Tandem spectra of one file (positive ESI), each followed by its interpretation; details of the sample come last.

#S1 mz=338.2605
58.065 (Intensität 27) (C3H8N+)
91.054 (Intensität 99) (C7H7+)
92.026 (Intensität 2)
92.057 (Intensität 3)
125.015 (Intensität 37) (C7H6Cl+)
212.237 (Intensität 69) (C14H30N+)
213.240 (Intensität 6)
246.198 (Intensität 27) (C14H29ClN+ (loss of C7H8))
247.201 (Intensität 2)
338.260 (Intensität 100) (C21H37ClN+ precursor)
Annotation: Ion C21H37ClN+, likely [M]+ of C21H37ClN; structure open. Retention time: 6.4 min.
Candidates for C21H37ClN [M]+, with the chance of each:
- benzyl-(chloromethyl)-dodecyl-methylazanium, CCCCCCCCCCCC[N+](C)(CCl)Cc1ccccc1: 0.30
- [chloro(phenyl)methyl]-dodecyl-dimethylazanium, CCCCCCCCCCCC[N+](C)(C)C(Cl)c1ccccc1: 0.30
- not listed: 0.40

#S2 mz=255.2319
55.055 (Intensität 24) (C4H7+)
57.070 (Intensität 82) (C4H9+)
69.070 (Intensität 67) (C5H9+)
71.086 (Intensität 62) (C5H11+)
72.044 (Intensität 100)
81.070 (Intensität 49) (C6H9+)
83.085 (Intensität 74) (C6H11+)
85.101 (Intensität 35) (C6H13+)
93.070 (Intensität 24) (C7H9+)
95.085 (Intensität 49) (C7H11+)
97.065 (Intensität 25) (C6H9O+)
97.101 (Intensität 60) (C7H13+)
107.085 (Intensität 28) (C8H11+)
109.101 (Intensität 35) (C8H13+)
121.101 (Intensität 39) (C9H13+)
125.096 (Intensität 23) (C8H13O+)
135.117 (Intensität 49) (C10H15+)
139.111 (Intensität 24) (C9H15O+)
149.132 (Intensität 40)
163.148 (Intensität 26)
219.211 (Intensität 57) (C16H27+ (loss of 2 H2O))
237.221 (Intensität 32) (C16H29O+ (loss of H2O))
Annotation: Ion formula C16H31O2+; adduct and structure open. Retention time: 6.3 min.

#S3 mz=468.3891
55.054 (Intensität 10) (C4H7+)
57.070 (Intensität 46) (C4H9+)
59.049 (Intensität 38) (C3H7O+)
69.070 (Intensität 15) (C5H9+)
71.086 (Intensität 40) (C5H11+)
81.070 (Intensität 15) (C6H9+)
83.085 (Intensität 17) (C6H11+)
85.101 (Intensität 27) (C6H13+)
87.044 (Intensität 10) (C4H7O2+)
89.060 (Intensität 100)
95.085 (Intensität 19) (C7H11+)
97.101 (Intensität 18) (C7H13+)
107.085 (Intensität 8) (C8H11+)
109.101 (Intensität 14) (C8H13+)
111.117 (Intensität 9) (C8H15+)
115.112 (Intensität 8) (C7H15O+)
133.086 (Intensität 60)
173.153 (Intensität 10) (C10H21O2+)
177.112 (Intensität 20)
257.247 (Intensität 8) (C16H33O2+)
283.175 (Intensität 21) (C12H27O7+)
451.365 (Intensität 32)
Annotation: [M+NH4]+ of C24H50O7; a weak lead is Hexaethylene glycol monododecyl ether, CCCCCCCCCCCCOCCOCCOCCOCCOCCOCCO or something close to it. Retention time: 7.0 min.
Candidates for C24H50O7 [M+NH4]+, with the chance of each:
- Hexaethylene glycol monododecyl ether, CCCCCCCCCCCCOCCOCCOCCOCCOCCOCCO: 0.53
- not listed: 0.47

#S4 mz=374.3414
57.070 (Intensität 5) (C4H9+)
58.065 (Intensität 15) (C3H8N+)
67.054 (Intensität 9) (C5H7+)
69.070 (Intensität 6) (C5H9+)
71.049 (Intensität 7) (C4H7O+)
81.070 (Intensität 7) (C6H9+)
83.085 (Intensität 9) (C6H11+)
91.054 (Intensität 18) (C7H7+)
95.085 (Intensität 11) (C7H11+)
97.101 (Intensität 7) (C7H13+)
100.076 (Intensität 9) (C5H10NO+)
102.055 (Intensität 5)
109.101 (Intensität 8) (C8H13+)
113.060 (Intensität 7)
133.065 (Intensität 11) (C9H9O+)
162.127 (Intensität 14) (C11H16N+)
163.075 (Intensität 5)
239.237 (Intensität 22) (C16H31O+)
240.269 (Intensität 9) (C16H34N+)
282.279 (Intensität 11) (C18H36NO+ (loss of C7H8))
356.279 (Intensität 12)
374.342 (Intensität 100) (C25H44NO+ precursor)
Annotation: Best ion formula, uncertain: C25H44NO+. Retention time: 6.8 min.

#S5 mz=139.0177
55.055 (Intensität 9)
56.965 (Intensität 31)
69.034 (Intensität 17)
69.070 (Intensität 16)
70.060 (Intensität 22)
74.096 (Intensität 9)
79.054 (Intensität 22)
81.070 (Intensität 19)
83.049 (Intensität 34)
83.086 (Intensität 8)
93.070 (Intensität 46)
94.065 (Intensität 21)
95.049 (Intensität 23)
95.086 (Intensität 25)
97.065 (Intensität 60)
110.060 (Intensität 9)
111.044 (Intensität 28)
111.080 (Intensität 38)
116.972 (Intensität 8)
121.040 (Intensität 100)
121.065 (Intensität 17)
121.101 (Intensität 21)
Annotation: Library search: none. No confident formula. Small ions: 55.055 C4H7+. Retention time: 6.1 min.

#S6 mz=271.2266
57.070 (Intensität 47) (C4H9+)
58.065 (Intensität 35)
61.040 (Intensität 27)
62.060 (Intensität 100)
67.054 (Intensität 19) (C5H7+)
69.070 (Intensität 45) (C5H9+)
71.086 (Intensität 33) (C5H11+)
81.070 (Intensität 43) (C6H9+)
83.085 (Intensität 38) (C6H11+)
85.101 (Intensität 64) (C6H13+)
95.085 (Intensität 54) (C7H11+)
97.101 (Intensität 41) (C7H13+)
99.080 (Intensität 23) (C6H11O+)
107.085 (Intensität 18) (C8H11+)
109.101 (Intensität 33) (C8H13+)
111.117 (Intensität 21) (C8H15+)
113.096 (Intensität 61) (C7H13O+)
123.117 (Intensität 25) (C9H15+)
135.117 (Intensität 18) (C10H15+)
217.195 (Intensität 30) (C16H25+ (loss of 3 H2O))
235.205 (Intensität 19) (C16H27O+ (loss of 2 H2O))
271.227 (Intensität 59) (C16H31O3+ precursor)
Annotation: Ion C16H31O3+, likely [M+H]+ of C16H30O3; structure open. Retention time: 6.6 min.
Candidates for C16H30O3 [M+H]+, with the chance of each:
- 10-keto palmitic acid, CCCCCCC(=O)CCCCCCCCC(=O)O: 0.30
- not listed: 0.70

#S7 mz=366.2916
58.065 (Intensität 8) (C3H8N+)
91.054 (Intensität 50) (C7H7+)
92.057 (Intensität 2)
238.253 (Intensität 11) (C16H32N+)
239.256 (Intensität 1)
240.268 (Intensität 7) (C16H34N+)
274.229 (Intensität 16) (C16H33ClN+ (loss of C7H8))
275.232 (Intensität 2)
330.315 (Intensität 15) (C23H40N+ (loss of HCl))
331.318 (Intensität 3)
366.292 (Intensität 100) (C23H41ClN+ precursor)
Annotation: Ion C23H41ClN+, likely [M]+ of C23H41ClN; structure open. Retention time: 6.8 min.
Candidates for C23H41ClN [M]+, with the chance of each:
- CCCCCCCCCCCCCC(Cl)[N+](C)(C)Cc1ccccc1 (in silico): 0.11
- CCCCCCCCCCCCC(Cl)C[N+](C)(C)Cc1ccccc1 (in silico): 0.04
- not listed: 0.85

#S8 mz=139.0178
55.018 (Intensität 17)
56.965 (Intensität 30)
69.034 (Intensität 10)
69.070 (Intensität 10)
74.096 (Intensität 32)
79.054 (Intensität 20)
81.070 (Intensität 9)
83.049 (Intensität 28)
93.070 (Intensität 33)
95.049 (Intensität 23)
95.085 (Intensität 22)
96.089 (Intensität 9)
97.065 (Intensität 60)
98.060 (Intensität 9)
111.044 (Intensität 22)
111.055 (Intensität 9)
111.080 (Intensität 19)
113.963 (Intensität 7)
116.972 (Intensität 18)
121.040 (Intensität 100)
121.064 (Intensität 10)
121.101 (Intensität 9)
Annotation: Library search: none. No confident formula. Retention time: 6.6 min.

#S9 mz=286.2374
57.070 (Intensität 10) (C4H9+)
60.045 (Intensität 2)
71.085 (Intensität 6) (C5H11+)
72.044 (Intensität 3)
85.101 (Intensität 4)
100.039 (Intensität 27) (C4H6NO2+)
113.060 (Intensität 18) (C6H9O2+)
186.221 (Intensität 7) (C12H28N+)
226.216 (Intensität 2)
268.227 (Intensität 100) (C16H30NO2+ (loss of H2O))
269.230 (Intensität 10)
286.237 (Intensität 10) (C16H32NO3+ precursor)
Annotation: [M+H]+ of C16H31NO3; probably 4-(dodecylamino)-4-oxobutanoic acid, CCCCCCCCCCCCNC(=O)CCC(=O)O or a near isomer. Retention time: 6.5 min.
Candidates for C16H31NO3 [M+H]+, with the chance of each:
- 4-(dodecylamino)-4-oxobutanoic acid, CCCCCCCCCCCCNC(=O)CCC(=O)O: 0.80
- not listed: 0.20

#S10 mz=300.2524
57.070 (Intensität 24) (C4H9+)
60.045 (Intensität 8) (C2H6NO+)
67.054 (Intensität 8) (C5H7+)
69.070 (Intensität 14) (C5H9+)
71.085 (Intensität 20) (C5H11+)
72.044 (Intensität 15) (C3H6NO+)
76.039 (Intensität 47) (C2H6NO2+)
81.070 (Intensität 16) (C6H9+)
83.085 (Intensität 12) (C6H11+)
85.101 (Intensität 9) (C6H13+)
90.055 (Intensität 100) (C3H8NO2+)
95.085 (Intensität 22) (C7H11+)
97.101 (Intensität 11) (C7H13+)
109.101 (Intensität 12) (C8H13+)
111.116 (Intensität 6) (C8H15+)
123.116 (Intensität 7) (C9H15+)
258.279 (Intensität 7)
271.282 (Intensität 10)
281.229 (Intensität 11)
282.242 (Intensität 23) (C17H32NO2+ (loss of H2O))
282.279 (Intensität 17)
300.252 (Intensität 8) (C17H34NO3+ precursor)
Annotation: [M+H]+ of C17H33NO3; a weak lead is Gly-C15:0, CCCCCCCCCCCCCCC(=O)NCC(=O)O or something close to it. Class: Carboxylic acids and derivatives. Retention time: 7.1 min.

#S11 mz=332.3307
58.065 (Intensität 13) (C3H8N+)
91.054 (Intensität 36) (C7H7+)
92.057 (Intensität 1)
240.268 (Intensität 22) (C16H34N+ (loss of C7H8))
241.272 (Intensität 2)
332.331 (Intensität 100) (C23H42N+ precursor)
Annotation: [M]+ of C23H42N; probably Benzyl-dimethyl-tetradecylammonium, CCCCCCCCCCCCCC[N+](C)(C)Cc1ccccc1 or a near isomer. Class: Benzene and substituted derivatives. Retention time: 7.1 min.
Candidates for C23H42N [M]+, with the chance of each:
- Benzyl-dimethyl-tetradecylammonium, CCCCCCCCCCCCCC[N+](C)(C)Cc1ccccc1: 0.84
- not listed: 0.16

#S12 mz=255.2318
55.055 (Intensität 26) (C4H7+)
57.070 (Intensität 64) (C4H9+)
58.065 (Intensität 73)
67.054 (Intensität 31) (C5H7+)
69.070 (Intensität 78) (C5H9+)
71.085 (Intensität 51) (C5H11+)
72.044 (Intensität 27)
81.070 (Intensität 61) (C6H9+)
83.085 (Intensität 63) (C6H11+)
95.085 (Intensität 67) (C7H11+)
97.065 (Intensität 52) (C6H9O+)
97.101 (Intensität 53) (C7H13+)
109.101 (Intensität 43) (C8H13+)
113.060 (Intensität 29) (C6H9O2+)
121.101 (Intensität 41) (C9H13+)
125.059 (Intensität 27)
135.117 (Intensität 29) (C10H15+)
149.133 (Intensität 34)
214.217 (Intensität 100)
214.252 (Intensität 62)
219.210 (Intensität 32) (C16H27+ (loss of 2 H2O))
237.220 (Intensität 26) (C16H29O+ (loss of H2O))
Annotation: Ion formula C16H31O2+; adduct and structure open. Retention time: 6.5 min.

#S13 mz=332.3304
58.065 (Intensität 14) (C3H8N+)
91.054 (Intensität 40) (C7H7+)
92.057 (Intensität 1)
240.268 (Intensität 22) (C16H34N+ (loss of C7H8))
241.272 (Intensität 2)
332.331 (Intensität 100) (C23H42N+ precursor)
Annotation: [M]+ of C23H42N; probably Benzyl-dimethyl-tetradecylammonium, CCCCCCCCCCCCCC[N+](C)(C)Cc1ccccc1 or a near isomer. Class: Benzene and substituted derivatives. Retention time: 6.9 min.
Candidates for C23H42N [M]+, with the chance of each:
- Benzyl-dimethyl-tetradecylammonium, CCCCCCCCCCCCCC[N+](C)(C)Cc1ccccc1: 0.84
- not listed: 0.16

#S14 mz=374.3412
57.070 (Intensität 2)
58.065 (Intensität 12) (C3H8N+)
71.085 (Intensität 2)
81.070 (Intensität 2)
83.085 (Intensität 2)
84.081 (Intensität 3) (C5H10N+)
85.101 (Intensität 2)
91.054 (Intensität 67) (C7H7+)
92.026 (Intensität 3)
92.057 (Intensität 3)
94.023 (Intensität 4)
95.085 (Intensität 5) (C7H11+)
109.101 (Intensität 2)
119.085 (Intensität 2)
169.158 (Intensität 2)
239.237 (Intensität 7) (C16H31O+)
246.199 (Intensität 3)
248.195 (Intensität 3)
282.156 (Intensität 4)
282.279 (Intensität 24) (C18H36NO+ (loss of C7H8))
283.282 (Intensität 3)
374.342 (Intensität 100) (C25H44NO+ precursor)
Annotation: Ion C25H44NO+, likely [M]+ of C25H44NO; structure open. Retention time: 6.5 min.
Candidates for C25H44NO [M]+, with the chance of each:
- CC(=O)CCCCCCCCCCCCCC[N+](C)(C)Cc1ccccc1 (in silico): 0.13
- not listed: 0.87

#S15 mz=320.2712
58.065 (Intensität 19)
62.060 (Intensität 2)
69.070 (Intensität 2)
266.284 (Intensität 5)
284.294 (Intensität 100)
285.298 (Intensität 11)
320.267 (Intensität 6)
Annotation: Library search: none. Candidate ion formulas, none certain: C18H39ClNO+, score 0.08. Precursor loses HCl to 284.294. Small ions: 58.065 C3H8N+. Retention time: 6.5 min.

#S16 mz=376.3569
55.054 (Intensität 1)
57.070 (Intensität 3) (C4H9+)
58.065 (Intensität 10) (C3H8N+)
69.070 (Intensität 4) (C5H9+)
71.086 (Intensität 2) (C5H11+)
81.070 (Intensität 1)
83.085 (Intensität 5) (C6H11+)
85.101 (Intensität 1)
91.054 (Intensität 41) (C7H7+)
92.057 (Intensität 5)
95.085 (Intensität 2) (C7H11+)
97.101 (Intensität 4) (C7H13+)
109.101 (Intensität 1)
111.117 (Intensität 2)
118.086 (Intensität 2)
136.112 (Intensität 9) (C9H14N+)
239.237 (Intensität 9) (C16H31O+)
240.240 (Intensität 1)
268.299 (Intensität 8) (C18H38N+)
283.282 (Intensität 4)
284.294 (Intensität 11) (C18H38NO+ (loss of C7H8))
376.357 (Intensität 100) (C25H46NO+ precursor)
Annotation: Ion C25H46NO+, likely [M]+ of C25H46NO; structure open. Retention time: 6.4 min.
Candidates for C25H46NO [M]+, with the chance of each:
- CCCCCCCCCCCCCCCC(O)[N+](C)(C)Cc1ccccc1 (in silico): 0.09
- CCCCCCCCCCCCC(O)CCC[N+](C)(C)Cc1ccccc1 (in silico): 0.05
- benzyl-(2-hydroxyhexadecan-3-yl)-dimethylazanium, CCCCCCCCCCCCCC(C(C)O)[N+](C)(C)Cc1ccccc1: 0.04
- benzyl-(2-hydroxyhexadecyl)-dimethylazanium, CCCCCCCCCCCCCCC(O)C[N+](C)(C)Cc1ccccc1: 0.03
- not listed: 0.79

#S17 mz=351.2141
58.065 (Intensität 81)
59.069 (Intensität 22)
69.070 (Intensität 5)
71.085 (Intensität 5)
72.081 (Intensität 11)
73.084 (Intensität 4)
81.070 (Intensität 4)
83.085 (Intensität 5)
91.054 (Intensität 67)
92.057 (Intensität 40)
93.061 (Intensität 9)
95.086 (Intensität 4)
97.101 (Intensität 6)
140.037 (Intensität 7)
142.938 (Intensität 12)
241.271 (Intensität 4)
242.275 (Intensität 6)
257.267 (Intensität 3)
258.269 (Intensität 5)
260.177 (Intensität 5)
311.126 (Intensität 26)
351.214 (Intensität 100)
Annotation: Best ion formula, uncertain: C18H32NaO5+. A better scan would help confirm this. Retention time: 6.1 min.

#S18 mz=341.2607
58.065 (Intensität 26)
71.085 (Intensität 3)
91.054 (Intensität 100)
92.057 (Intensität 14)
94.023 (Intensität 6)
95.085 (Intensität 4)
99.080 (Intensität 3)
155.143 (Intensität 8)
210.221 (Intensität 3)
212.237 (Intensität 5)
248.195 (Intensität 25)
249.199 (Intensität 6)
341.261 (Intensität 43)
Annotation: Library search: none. No confident formula. Small ions: 155.143 C10H19O+, 91.054 C7H7+, 58.065 C3H8N+. Retention time: 6.3 min.

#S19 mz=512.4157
57.070 (Intensität 37) (C4H9+)
69.070 (Intensität 6) (C5H9+)
71.086 (Intensität 34) (C5H11+)
73.065 (Intensität 6) (C4H9O+)
81.070 (Intensität 6) (C6H9+)
83.085 (Intensität 7) (C6H11+)
85.101 (Intensität 28) (C6H13+)
87.044 (Intensität 5) (C4H7O2+)
89.060 (Intensität 100) (C4H9O2+)
95.085 (Intensität 8) (C7H11+)
97.101 (Intensität 9) (C7H13+)
99.117 (Intensität 6) (C7H15+)
109.101 (Intensität 5) (C8H13+)
111.117 (Intensität 5) (C8H15+)
117.091 (Intensität 5) (C6H13O2+)
125.096 (Intensität 6) (C8H13O+)
133.086 (Intensität 63) (C6H13O3+)
177.112 (Intensität 22) (C8H17O4+)
189.112 (Intensität 5) (C9H17O4+)
301.273 (Intensität 6)
327.201 (Intensität 16) (C14H31O8+)
495.388 (Intensität 21) (C26H55O8+ (loss of NH3))
Annotation: [M+NH4]+ of C26H54O8; a weak lead is Dodecylheptaglycol, CCCCCCCCCCCCOCCOCCOCCOCCOCCOCCOCCO or something close to it. Retention time: 7.0 min.
Candidates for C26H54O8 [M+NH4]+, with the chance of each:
- Dodecylheptaglycol, CCCCCCCCCCCCOCCOCCOCCOCCOCCOCCOCCO: 0.52
- not listed: 0.48

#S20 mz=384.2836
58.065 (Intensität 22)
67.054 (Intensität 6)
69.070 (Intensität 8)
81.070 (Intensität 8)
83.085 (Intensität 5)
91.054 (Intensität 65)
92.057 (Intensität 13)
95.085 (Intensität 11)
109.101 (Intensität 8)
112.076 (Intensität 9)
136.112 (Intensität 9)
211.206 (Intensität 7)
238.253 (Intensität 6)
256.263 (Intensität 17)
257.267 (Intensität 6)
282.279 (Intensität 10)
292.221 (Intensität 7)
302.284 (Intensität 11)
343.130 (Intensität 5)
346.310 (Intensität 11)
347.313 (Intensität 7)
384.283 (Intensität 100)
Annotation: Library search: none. No confident formula. Small ions: 136.112 C9H14N+, 112.076 C6H10NO+, 109.101 C8H13+, 95.085 C7H11+, 91.054 C7H7+, 83.085 C6H11+, 81.070 C6H9+, 69.070 C5H9+, 67.054 C5H7+, 58.065 C3H8N+. Retention time: 6.1 min.

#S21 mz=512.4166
57.070 (Intensität 29) (C4H9+)
69.070 (Intensität 3)
71.086 (Intensität 28) (C5H11+)
73.065 (Intensität 6) (C4H9O+)
83.085 (Intensität 3)
85.101 (Intensität 20) (C6H13+)
87.044 (Intensität 8) (C4H7O2+)
89.060 (Intensität 100) (C4H9O2+)
97.101 (Intensität 5) (C7H13+)
99.117 (Intensität 4)
111.117 (Intensität 3)
117.091 (Intensität 5) (C6H13O2+)
130.086 (Intensität 6)
133.086 (Intensität 57) (C6H13O3+)
177.112 (Intensität 18) (C8H17O4+)
221.138 (Intensität 3)
227.200 (Intensität 7) (C14H27O2+)
257.247 (Intensität 7) (C16H33O2+)
301.274 (Intensität 5)
327.201 (Intensität 9) (C14H31O8+)
495.389 (Intensität 18) (C26H55O8+ (loss of NH3))
496.393 (Intensität 3)
Annotation: [M+NH4]+ of C26H54O8; a weak lead is Dodecylheptaglycol, CCCCCCCCCCCCOCCOCCOCCOCCOCCOCCOCCO or something close to it. Class: Organooxygen compounds. Retention time: 6.8 min.
Candidates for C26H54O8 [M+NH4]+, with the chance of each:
- Dodecylheptaglycol, CCCCCCCCCCCCOCCOCCOCCOCCOCCOCCOCCO: 0.53
- not listed: 0.47

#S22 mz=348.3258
57.070 (Intensität 2) (C4H9+)
58.065 (Intensität 14) (C3H8N+)
69.070 (Intensität 2) (C5H9+)
71.085 (Intensität 2) (C5H11+)
81.070 (Intensität 3) (C6H9+)
83.086 (Intensität 2) (C6H11+)
89.060 (Intensität 2)
91.054 (Intensität 31) (C7H7+)
92.057 (Intensität 2)
95.085 (Intensität 4) (C7H11+)
107.049 (Intensität 10) (C7H7O+)
107.086 (Intensität 2) (C8H11+)
109.101 (Intensität 2) (C8H13+)
119.086 (Intensität 1) (C9H11+)
123.116 (Intensität 1) (C9H15+)
240.268 (Intensität 18) (C16H34N+)
241.272 (Intensität 2)
242.284 (Intensität 3) (C16H36N+)
256.263 (Intensität 18) (C16H34NO+ (loss of C7H8))
257.266 (Intensität 2)
331.263 (Intensität 2)
348.326 (Intensität 100) (C23H42NO+ precursor)
Annotation: Ion C23H42NO+, likely [M]+ of C23H42NO; structure open. Retention time: 6.7 min.
Candidates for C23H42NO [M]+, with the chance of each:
- CCCCCCCCCCCCC(O)C[N+](C)(C)Cc1ccccc1 (in silico): 0.08
- CC(O)CCCCCCCCCCCC[N+](C)(C)Cc1ccccc1 (in silico): 0.03
- not listed: 0.89

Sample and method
Source given for the study: built environment
MS platform: Q Exactive
Study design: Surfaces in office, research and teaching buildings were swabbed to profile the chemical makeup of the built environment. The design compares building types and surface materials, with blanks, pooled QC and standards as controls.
Extract: 50% ethanol
Surface location: door_handle_lab
Setting: research building
Material: metal surface swab
Method: C18 positive ESI Q Exactive Plus
Project: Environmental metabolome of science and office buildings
Keywords: built environment
